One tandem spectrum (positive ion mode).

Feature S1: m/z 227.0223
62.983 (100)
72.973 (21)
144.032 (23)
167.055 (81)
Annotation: Reads as siloxane background ion. The spectrum may be mixed. tR 292 s.

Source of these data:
Source: Homo sapiens
Mass spectrometer: Thermo Scientific Q Exactive Orbitrap
Material: cerebrospinal fluid
Clinical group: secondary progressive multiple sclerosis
Method: lipidomics positive mode
Time: run-in start (before transplantation)
Treatment: intracerebroventricular transplantation of allogeneic neural stem cells
Sample metadata: time group: START
Title: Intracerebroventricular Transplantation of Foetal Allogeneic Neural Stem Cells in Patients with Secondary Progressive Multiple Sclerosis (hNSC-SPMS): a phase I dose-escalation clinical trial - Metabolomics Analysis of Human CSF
